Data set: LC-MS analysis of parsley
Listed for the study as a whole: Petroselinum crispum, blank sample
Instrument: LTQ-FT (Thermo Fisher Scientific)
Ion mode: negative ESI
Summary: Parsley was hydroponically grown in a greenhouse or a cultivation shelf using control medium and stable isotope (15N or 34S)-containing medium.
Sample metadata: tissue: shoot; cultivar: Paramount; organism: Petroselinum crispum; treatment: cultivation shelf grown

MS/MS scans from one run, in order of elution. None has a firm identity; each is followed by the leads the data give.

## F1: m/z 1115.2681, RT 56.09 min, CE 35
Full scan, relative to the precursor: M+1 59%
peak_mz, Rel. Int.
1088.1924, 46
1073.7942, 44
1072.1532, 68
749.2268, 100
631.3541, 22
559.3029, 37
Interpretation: Best ion formula, uncertain: C54H51O26-. A better scan would help confirm this. Some main peaks are unassigned, so the spectrum may be mixed.

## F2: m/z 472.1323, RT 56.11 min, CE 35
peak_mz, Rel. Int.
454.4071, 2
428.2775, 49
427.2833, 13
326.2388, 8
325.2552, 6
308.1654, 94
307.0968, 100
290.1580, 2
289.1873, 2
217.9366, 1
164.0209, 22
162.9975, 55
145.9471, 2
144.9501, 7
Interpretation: Best ion formula, uncertain: C24H23O10-. What was isolated is the M+1 isotope of that ion.

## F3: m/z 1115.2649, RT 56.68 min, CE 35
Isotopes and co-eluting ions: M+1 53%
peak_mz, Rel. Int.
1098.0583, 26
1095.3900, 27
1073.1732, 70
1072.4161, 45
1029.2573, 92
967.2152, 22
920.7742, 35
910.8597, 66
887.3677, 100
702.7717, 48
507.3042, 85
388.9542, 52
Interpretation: Best ion formula, uncertain: C54H51O26-. A better scan would help confirm this. Some main peaks are unassigned, so the spectrum may be mixed.

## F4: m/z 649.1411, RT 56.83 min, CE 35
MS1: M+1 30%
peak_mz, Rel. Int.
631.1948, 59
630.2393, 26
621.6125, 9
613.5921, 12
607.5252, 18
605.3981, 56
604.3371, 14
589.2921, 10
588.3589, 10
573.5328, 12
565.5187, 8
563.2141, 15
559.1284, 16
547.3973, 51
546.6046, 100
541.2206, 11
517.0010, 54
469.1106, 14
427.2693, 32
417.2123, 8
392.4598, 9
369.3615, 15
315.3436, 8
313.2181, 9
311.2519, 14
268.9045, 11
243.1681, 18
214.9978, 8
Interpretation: Best ion formula, uncertain: C29H29O17-. Some main peaks are unassigned, so the spectrum may be mixed.

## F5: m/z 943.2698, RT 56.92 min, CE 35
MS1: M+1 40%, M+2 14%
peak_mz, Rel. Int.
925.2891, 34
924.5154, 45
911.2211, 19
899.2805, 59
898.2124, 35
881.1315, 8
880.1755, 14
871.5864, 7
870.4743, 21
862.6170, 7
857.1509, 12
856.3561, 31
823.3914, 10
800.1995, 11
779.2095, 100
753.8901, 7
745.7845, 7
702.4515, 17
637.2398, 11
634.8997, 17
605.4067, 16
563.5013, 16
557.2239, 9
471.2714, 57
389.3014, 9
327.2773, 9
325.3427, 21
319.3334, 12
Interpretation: Neutral losses: CO2 to 899.2805, C2H7N to 898.2124. No formula scored well. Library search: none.

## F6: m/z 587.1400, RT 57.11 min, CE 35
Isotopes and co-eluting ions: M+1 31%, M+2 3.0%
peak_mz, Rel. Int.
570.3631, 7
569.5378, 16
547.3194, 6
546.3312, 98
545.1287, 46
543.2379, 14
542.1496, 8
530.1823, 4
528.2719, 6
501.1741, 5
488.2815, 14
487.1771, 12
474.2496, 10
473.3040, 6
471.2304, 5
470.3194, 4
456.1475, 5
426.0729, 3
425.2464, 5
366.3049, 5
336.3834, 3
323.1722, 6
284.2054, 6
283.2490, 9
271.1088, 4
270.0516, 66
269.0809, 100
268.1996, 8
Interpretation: Neutral losses: C2H2O to 545.1287. Fragments: 545.1287 C26H25O13-, 269.0809 C16H13O4-. Best ion formula, uncertain: C28H27O14-.

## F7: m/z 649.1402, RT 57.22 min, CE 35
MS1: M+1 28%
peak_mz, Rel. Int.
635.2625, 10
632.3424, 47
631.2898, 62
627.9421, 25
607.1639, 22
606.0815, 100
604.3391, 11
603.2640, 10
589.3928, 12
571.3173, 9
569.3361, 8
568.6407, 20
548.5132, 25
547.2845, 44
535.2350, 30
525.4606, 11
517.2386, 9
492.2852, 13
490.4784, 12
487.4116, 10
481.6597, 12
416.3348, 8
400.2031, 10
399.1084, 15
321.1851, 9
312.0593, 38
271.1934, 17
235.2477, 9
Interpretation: Fragments: 399.1084 C21H19O8-, 321.1851 C22H25O2-. Best ion formula, uncertain: C29H29O17-. Some main peaks are unassigned, so the spectrum may be mixed.

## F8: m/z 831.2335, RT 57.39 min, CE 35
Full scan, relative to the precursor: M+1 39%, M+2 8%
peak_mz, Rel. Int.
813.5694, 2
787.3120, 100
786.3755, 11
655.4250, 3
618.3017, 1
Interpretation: Best ion formula, uncertain: C39H43O20-. A better scan would help confirm this. Some main peaks are unassigned, so the spectrum may be mixed.

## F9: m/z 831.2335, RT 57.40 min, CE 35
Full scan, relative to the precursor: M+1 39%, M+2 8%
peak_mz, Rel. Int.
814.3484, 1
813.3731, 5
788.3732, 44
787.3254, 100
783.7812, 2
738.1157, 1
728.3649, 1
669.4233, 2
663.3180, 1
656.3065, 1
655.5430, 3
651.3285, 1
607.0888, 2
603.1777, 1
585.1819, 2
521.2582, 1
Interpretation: Best ion formula, uncertain: C39H43O20-. A better scan would help confirm this. Some main peaks are unassigned, so the spectrum may be mixed.

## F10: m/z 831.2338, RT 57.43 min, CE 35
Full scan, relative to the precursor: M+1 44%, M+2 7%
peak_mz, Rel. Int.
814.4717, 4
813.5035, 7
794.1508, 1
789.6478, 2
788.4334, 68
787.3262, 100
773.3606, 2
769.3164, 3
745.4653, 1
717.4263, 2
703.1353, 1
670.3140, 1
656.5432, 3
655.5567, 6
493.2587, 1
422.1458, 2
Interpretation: Best ion formula, uncertain: C39H43O20-. A better scan would help confirm this. Some main peaks are unassigned, so the spectrum may be mixed.

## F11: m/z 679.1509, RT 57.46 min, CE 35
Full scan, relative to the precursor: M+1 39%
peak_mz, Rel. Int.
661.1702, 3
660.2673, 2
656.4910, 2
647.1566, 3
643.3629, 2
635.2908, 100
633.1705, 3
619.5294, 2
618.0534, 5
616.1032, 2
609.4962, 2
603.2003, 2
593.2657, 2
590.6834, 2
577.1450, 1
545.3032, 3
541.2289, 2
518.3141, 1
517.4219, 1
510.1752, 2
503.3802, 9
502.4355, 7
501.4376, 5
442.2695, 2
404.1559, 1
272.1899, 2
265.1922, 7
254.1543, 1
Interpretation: Best ion formula, uncertain: C30H31O18-. Some main peaks are unassigned, so the spectrum may be mixed.

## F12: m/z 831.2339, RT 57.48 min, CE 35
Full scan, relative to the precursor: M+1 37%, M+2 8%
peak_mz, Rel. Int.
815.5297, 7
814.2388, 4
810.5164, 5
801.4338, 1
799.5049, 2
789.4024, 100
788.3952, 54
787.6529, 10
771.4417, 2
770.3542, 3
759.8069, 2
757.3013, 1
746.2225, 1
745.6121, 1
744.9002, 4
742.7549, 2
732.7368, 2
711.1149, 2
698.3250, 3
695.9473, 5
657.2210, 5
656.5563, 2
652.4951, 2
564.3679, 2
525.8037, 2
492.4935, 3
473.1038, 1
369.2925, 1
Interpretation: Best ion formula, uncertain: C39H43O20-. A better scan would help confirm this. Some main peaks are unassigned, so the spectrum may be mixed.

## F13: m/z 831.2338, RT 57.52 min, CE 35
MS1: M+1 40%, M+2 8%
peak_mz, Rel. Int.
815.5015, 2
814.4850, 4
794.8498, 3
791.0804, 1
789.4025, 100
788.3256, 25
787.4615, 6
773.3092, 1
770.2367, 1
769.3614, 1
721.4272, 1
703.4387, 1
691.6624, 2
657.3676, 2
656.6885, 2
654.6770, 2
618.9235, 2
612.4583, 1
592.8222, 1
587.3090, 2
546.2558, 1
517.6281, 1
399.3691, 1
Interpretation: Best ion formula, uncertain: C39H43O20-. A better scan would help confirm this. Some main peaks are unassigned, so the spectrum may be mixed.

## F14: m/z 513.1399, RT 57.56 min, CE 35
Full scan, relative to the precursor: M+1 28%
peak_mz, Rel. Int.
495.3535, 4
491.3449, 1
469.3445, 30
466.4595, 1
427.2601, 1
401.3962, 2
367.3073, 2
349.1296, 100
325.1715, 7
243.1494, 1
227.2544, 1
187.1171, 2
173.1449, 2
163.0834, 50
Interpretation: Candidate ion formulas, none certain: C28H22FN4O3S- 0.29. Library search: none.

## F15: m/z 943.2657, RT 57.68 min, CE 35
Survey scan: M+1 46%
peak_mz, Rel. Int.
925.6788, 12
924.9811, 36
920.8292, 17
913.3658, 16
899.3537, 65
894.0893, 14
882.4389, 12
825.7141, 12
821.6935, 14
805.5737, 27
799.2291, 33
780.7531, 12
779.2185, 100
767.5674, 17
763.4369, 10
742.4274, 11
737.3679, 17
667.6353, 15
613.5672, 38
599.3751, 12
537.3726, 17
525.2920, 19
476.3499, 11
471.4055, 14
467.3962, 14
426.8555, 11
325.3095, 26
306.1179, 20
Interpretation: Best ion formula, uncertain: C48H47O20-. Some main peaks are unassigned, so the spectrum may be mixed.
